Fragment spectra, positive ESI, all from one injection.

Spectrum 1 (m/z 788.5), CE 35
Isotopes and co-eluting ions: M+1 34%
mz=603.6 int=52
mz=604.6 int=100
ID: A weak lead: PS 36:2, C42H78NO10P, [M+H]+. Retention time: 91.8 min.

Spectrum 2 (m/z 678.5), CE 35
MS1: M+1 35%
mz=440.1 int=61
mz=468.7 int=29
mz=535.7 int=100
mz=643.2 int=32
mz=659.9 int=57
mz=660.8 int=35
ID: Tentative composition C36H73NO8P+. Retention time: 92.5 min.

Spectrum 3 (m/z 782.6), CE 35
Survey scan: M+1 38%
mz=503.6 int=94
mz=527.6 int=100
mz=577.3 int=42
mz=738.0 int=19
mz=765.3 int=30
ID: Tentative composition C44H81NO8P+. Retention time: 92.6 min.

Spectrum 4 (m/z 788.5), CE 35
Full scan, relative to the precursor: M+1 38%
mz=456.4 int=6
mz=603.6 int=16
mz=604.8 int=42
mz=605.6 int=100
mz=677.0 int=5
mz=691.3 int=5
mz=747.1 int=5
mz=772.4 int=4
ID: Tentative composition C42H79NO10P+. This scan alone may not settle the call. Retention time: 92.4 min.

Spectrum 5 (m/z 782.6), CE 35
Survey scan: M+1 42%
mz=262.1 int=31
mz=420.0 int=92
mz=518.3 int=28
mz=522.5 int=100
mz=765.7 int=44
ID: A weak lead: PC 36:4, C44H80NO8P, [M+H]+. Retention time: 92.4 min.

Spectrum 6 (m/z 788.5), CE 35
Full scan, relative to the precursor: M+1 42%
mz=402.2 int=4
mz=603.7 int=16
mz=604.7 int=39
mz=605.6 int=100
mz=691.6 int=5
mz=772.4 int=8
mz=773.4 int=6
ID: Tentative composition C42H79NO10P+. This scan alone may not settle the call. Retention time: 91.9 min.

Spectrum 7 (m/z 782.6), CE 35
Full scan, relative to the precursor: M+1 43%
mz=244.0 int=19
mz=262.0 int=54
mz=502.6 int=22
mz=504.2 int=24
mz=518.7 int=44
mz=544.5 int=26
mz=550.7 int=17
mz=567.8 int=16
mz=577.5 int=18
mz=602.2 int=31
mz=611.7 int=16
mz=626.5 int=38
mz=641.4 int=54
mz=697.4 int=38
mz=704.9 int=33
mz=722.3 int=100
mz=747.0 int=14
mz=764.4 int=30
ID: Tentative composition C44H81NO8P+. Retention time: 91.9 min.

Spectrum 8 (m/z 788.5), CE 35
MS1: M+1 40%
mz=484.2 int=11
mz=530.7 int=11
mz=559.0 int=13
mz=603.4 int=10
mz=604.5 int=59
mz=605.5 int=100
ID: Tentative composition C42H79NO10P+. Retention time: 92.4 min.

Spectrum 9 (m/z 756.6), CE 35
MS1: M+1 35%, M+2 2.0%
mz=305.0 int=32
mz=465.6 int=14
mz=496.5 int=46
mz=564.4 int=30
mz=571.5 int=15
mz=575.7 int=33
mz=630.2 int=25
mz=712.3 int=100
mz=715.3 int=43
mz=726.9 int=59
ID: Tentative composition C42H79NO8P+. Retention time: 92.1 min.

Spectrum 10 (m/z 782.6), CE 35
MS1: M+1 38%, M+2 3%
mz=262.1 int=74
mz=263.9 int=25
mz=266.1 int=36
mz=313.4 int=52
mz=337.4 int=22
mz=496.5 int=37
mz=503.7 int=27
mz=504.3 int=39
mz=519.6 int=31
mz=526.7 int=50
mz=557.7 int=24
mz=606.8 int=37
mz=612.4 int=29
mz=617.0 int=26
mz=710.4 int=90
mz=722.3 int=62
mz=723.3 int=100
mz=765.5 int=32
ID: Tentative composition C44H81NO8P+. Retention time: 91.7 min.

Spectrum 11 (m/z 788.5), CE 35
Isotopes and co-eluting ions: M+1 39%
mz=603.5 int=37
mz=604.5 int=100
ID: Tentative composition C42H79NO10P+. This scan alone may not settle the call. Retention time: 91.8 min.

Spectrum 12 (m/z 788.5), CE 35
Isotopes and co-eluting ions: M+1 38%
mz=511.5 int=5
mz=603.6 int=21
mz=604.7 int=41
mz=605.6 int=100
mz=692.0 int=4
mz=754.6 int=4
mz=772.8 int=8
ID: Tentative composition C42H79NO10P+. This scan alone may not settle the call. Retention time: 91.9 min.

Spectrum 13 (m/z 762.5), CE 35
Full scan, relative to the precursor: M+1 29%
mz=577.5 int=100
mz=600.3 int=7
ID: Tentative composition C40H77NO10P+. Retention time: 92.1 min.

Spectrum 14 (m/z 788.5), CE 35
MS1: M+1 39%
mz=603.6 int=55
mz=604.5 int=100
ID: Likely formula C42H78NO10P ([M+H]+, ion C42H79NO10P+). This scan alone may not settle the call. Retention time: 92.2 min.

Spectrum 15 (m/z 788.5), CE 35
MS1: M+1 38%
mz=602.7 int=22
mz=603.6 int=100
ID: Tentative composition C42H79NO10P+. Retention time: 91.9 min.

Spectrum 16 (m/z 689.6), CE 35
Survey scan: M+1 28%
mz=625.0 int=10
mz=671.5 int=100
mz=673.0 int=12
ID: Likely inorganic or metal-containing ion. Retention time: 92.3 min.

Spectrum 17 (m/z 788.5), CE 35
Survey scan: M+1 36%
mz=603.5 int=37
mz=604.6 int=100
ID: Tentative composition C42H79NO10P+. Retention time: 92.2 min.

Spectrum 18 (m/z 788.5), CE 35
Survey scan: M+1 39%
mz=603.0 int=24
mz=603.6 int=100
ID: Tentative composition C42H79NO10P+. This scan alone may not settle the call. Retention time: 91.9 min.

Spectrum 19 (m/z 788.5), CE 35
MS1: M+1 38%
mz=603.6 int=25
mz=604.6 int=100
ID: Tentative composition C42H79NO10P+. This scan alone may not settle the call. Retention time: 92.2 min.

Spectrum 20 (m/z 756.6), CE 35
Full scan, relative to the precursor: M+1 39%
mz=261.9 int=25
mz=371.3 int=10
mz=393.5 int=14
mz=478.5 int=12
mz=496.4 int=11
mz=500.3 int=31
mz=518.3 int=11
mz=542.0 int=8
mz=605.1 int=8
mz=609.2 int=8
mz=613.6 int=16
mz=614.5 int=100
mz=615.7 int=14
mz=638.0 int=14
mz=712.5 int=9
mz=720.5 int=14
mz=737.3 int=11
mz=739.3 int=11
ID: Tentative composition C42H79NO8P+. Retention time: 92.4 min.

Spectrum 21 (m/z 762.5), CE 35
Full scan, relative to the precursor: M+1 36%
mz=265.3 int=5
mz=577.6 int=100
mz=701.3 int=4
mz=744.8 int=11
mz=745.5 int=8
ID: Likely formula C40H76NO10P ([M+H]+, ion C40H77NO10P+). This scan alone may not settle the call. Retention time: 92.1 min.

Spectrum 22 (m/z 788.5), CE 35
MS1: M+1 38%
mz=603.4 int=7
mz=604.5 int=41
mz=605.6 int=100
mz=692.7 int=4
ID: Tentative composition C42H79NO10P+. This scan alone may not settle the call. Retention time: 92.5 min.

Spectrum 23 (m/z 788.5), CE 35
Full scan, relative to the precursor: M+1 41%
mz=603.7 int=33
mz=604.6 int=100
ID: Tentative composition C42H79NO10P+. Retention time: 91.8 min.

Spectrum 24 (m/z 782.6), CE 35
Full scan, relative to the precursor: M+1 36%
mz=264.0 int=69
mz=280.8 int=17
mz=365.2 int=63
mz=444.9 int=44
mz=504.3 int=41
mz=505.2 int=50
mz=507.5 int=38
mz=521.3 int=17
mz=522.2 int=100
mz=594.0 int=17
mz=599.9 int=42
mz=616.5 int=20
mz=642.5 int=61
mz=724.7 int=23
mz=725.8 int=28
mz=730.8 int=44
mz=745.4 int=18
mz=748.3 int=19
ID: Tentative composition C44H81NO8P+. Retention time: 92.5 min.

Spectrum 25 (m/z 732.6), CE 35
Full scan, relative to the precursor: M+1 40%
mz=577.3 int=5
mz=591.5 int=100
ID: Tentative composition C40H79NO8P+. Retention time: 91.8 min.

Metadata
Listed for the study as a whole: food metagenome, blank sample
Instrument: LTQ-FT (Thermo Fisher Scientific)
Run details: food: Bread; organism: food metagenome
Study: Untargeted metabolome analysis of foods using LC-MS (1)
